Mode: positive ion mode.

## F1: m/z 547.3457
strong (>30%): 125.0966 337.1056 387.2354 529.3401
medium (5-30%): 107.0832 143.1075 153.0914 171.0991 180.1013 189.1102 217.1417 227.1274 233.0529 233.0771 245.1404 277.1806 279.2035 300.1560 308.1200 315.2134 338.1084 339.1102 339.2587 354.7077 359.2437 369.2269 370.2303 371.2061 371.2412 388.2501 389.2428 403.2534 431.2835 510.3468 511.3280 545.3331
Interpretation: Best ion formula, uncertain: C28H51O10+. A better scan would help confirm this. Retention time: 293 s.

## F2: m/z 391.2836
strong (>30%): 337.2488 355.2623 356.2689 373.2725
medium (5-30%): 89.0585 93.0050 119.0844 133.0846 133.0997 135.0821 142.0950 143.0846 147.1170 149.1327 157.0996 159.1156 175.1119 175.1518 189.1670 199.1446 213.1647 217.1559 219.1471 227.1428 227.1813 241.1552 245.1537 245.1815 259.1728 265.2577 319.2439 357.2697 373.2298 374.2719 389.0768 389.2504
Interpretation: [M+H]+ of C24H38O4; a weak lead is 3a,7k-chenodeoxy-cholic-acid, CC(CCC(=O)O)C1CCC2C3C(=O)CC4CC(O)CCC4(C)C3CCC12C or something close to it. Class: Steroids and steroid derivatives. Retention time: 292 s.
Ranked candidates: 3a,7k-chenodeoxy-cholic-acid, CC(CCC(=O)O)C1CCC2C3C(=O)CC4CC(O)CCC4(C)C3CCC12C as [M+H]+ (0.24); 3beta-Hydroxy-11-oxo-5beta-cholan-24-oic Acid, CC(CCC(=O)O)C1CCC2C3CCC4CC(O)CCC4(C)C3C(=O)CC12C as [M+H]+ (0.09); CC(CCC(=O)O)C1CCC2C3CC(=O)C4CC(O)CCC4(C)C3CCC12C as [M+H]+ (0.08); 6a,12a-Dihydroxylithocholic acid, CC(CCC(=O)O)C1CCC2C3CC(O)C4CC(O)CCC4(C)C3CC(O)C12C as [M+H-H2O]+ (0.05); CC(CCC(=O)O)C1CCC2C3CCC4CCCCC4(C)C3C(=O)C(O)C12C as [M+H]+ (0.03); none of these (0.51)
Annotated peaks: m/z 373.2725 C24H37O3+ (H2O lost); m/z 356.2689 C24H36O2+•; m/z 355.2623 C24H35O2+ (2 H2O lost); m/z 245.1537 C16H21O2+; m/z 213.1647 C16H21+; m/z 175.1119 C12H15O+; m/z 159.1156 C12H15+; m/z 149.1327 C11H17+; m/z 147.1170 C11H15+; m/z 143.0846 C11H11+; m/z 119.0844 C9H11+

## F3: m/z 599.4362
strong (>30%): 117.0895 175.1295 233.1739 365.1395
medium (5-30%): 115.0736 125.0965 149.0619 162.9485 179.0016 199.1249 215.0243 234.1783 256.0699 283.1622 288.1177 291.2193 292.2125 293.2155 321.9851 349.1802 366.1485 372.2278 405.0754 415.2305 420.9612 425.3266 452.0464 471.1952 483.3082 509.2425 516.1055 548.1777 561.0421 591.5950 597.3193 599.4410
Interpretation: The ion is C30H63O11+. Retention time: 293 s.

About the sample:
Organism: Homo sapiens
MS platform: maXis
Material: feces
Study: Danone fermentation study
Tags: fecal, fermentation, fermented foods
Repository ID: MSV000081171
